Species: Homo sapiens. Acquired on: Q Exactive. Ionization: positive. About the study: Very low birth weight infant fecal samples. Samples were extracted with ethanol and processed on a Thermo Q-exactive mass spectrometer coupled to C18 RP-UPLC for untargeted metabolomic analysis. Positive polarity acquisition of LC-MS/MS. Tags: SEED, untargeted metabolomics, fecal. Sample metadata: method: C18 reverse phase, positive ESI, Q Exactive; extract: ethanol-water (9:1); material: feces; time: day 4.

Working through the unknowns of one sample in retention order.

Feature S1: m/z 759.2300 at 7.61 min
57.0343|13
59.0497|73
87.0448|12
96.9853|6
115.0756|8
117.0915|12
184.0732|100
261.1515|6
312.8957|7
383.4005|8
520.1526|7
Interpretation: By mass alone: 117.0915 C6H13O2+, 87.0448 C4H7O2+, 59.0497 C3H7O+, 57.0343 C3H5O+.

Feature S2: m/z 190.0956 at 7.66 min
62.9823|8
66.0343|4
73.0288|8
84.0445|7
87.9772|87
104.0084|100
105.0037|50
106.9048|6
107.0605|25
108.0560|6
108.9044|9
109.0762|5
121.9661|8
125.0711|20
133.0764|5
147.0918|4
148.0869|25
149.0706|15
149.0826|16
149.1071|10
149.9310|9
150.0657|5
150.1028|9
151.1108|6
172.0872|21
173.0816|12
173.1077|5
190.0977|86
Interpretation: By mass alone: 109.0762 C6H9N2+, 107.0605 C6H7N2+, 84.0445 C4H6NO+.

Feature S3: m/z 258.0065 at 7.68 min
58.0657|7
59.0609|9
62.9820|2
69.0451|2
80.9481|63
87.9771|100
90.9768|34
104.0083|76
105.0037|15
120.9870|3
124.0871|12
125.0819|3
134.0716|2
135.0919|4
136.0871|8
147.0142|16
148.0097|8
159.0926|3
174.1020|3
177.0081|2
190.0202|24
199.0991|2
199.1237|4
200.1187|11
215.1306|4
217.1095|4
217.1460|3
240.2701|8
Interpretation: No confident match or formula.

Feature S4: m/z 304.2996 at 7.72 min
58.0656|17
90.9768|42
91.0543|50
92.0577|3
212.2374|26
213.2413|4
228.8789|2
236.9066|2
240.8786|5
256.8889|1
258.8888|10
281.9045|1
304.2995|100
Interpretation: [M]+ of C21H38N; probably Benzododecinium, CCCCCCCCCCCC[N+](C)(C)Cc1ccccc1 or a near isomer. Class: Benzene and substituted derivatives. A better scan would help confirm this. (p = 0.80).
Possible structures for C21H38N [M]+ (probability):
  Benzododecinium, CCCCCCCCCCCC[N+](C)(C)Cc1ccccc1 (0.80)
  none of these (0.20)
Peak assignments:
  304.2995 = precursor
  212.2374 = C14H30N+ (C7H8 lost)
  91.0543 = C7H7+
  58.0656 = C3H8N+

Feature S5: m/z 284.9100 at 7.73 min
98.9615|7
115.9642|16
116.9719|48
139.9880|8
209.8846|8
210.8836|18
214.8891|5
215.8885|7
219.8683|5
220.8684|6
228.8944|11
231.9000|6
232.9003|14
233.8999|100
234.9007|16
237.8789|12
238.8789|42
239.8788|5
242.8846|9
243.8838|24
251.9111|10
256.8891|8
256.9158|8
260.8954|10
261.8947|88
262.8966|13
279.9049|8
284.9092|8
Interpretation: Reads as inorganic or metal-containing ion. (p = 0.80)

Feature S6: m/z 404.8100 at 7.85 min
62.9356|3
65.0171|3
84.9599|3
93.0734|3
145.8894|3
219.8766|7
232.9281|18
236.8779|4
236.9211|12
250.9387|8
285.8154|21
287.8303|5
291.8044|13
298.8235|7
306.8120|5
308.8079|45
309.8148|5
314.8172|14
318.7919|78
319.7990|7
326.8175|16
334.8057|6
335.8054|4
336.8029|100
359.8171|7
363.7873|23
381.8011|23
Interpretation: Reads as inorganic or metal-containing ion. (p = 0.80)

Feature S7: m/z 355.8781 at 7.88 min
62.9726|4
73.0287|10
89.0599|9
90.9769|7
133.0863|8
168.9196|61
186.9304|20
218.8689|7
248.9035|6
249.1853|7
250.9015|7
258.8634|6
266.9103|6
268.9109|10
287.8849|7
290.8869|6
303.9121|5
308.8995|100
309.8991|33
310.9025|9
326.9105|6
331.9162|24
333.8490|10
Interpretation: Reads as inorganic or metal-containing ion. (p = 0.80)

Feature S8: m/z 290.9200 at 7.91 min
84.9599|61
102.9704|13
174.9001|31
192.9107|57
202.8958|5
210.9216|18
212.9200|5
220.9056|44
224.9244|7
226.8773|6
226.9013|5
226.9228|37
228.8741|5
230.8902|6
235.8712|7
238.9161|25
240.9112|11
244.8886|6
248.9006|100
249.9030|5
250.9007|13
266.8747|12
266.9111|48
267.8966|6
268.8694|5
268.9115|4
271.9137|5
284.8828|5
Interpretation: Reads as inorganic or metal-containing ion. (p = 0.80)

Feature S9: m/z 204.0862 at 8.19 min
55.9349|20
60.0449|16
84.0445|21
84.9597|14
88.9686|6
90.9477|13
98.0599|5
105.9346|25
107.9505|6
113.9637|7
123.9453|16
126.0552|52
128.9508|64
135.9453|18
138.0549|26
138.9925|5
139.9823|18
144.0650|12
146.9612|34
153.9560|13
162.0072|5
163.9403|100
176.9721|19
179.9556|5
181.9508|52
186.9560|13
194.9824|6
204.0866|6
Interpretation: Ion formula C8H14NO5+; adduct and structure open. Much of the strong signal is not assigned to this ion.

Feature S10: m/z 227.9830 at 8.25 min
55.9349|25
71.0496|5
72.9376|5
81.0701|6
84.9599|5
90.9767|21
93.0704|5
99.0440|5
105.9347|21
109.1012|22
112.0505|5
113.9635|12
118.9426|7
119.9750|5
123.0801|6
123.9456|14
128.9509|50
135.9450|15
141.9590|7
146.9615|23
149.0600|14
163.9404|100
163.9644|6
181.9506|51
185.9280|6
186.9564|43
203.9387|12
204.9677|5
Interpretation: Reads as inorganic or metal-containing ion. (p = 0.80)

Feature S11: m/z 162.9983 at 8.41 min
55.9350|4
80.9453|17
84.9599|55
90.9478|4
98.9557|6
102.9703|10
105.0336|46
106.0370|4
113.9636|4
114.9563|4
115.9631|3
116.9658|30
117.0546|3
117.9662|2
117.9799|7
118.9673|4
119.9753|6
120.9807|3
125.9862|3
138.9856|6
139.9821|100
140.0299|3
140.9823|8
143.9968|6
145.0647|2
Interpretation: Reads as inorganic or metal-containing ion. (p = 0.80)

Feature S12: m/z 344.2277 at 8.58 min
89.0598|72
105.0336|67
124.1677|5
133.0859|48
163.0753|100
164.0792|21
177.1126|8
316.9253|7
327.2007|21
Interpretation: Likely heptaethylene glycol, OCCOCCOCCOCCOCCOCCOCCO (C14H30O8, [M+NH4]+). Class: Organooxygen compounds. (p = 0.89).
Possible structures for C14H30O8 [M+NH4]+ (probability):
  heptaethylene glycol, OCCOCCOCCOCCOCCOCCOCCO (0.89)
  none of these (0.11)
Peak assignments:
  327.2007 = C14H31O8+ (NH3 lost)
  177.1126 = C8H17O4+
  163.0753 = C10H11O2+
  133.0859 = C6H13O3+
  105.0336 = C7H5O+
  89.0598 = C4H9O2+

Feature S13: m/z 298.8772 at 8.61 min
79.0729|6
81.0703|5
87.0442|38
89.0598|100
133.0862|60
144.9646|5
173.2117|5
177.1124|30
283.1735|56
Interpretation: By mass alone: 89.0598 C4H9O2+, 87.0442 C4H7O2+. Commonly read as 89.0598 (polyethylene glycol unit), though other structures fit.

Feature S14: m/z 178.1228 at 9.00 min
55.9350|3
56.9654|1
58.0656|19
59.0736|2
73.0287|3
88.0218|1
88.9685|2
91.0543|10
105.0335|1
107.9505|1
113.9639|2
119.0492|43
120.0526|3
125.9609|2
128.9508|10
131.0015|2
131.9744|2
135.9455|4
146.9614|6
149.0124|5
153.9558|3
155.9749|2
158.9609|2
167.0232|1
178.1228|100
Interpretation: Tentatively trimethyl(phenacyl)azanium, C[N+](C)(C)CC(=O)c1ccccc1 or a related isomer (C11H16NO, [M]+). (p = 0.51).
Possible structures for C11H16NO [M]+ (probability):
  trimethyl(phenacyl)azanium, C[N+](C)(C)CC(=O)c1ccccc1 (0.44)
  none of these (0.56)
Peak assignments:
  178.1228 = precursor
  119.0492 = C8H7O+ (C3H9N lost)
  91.0543 = C7H7+ (C4H9NO lost)
  58.0656 = C3H8N+
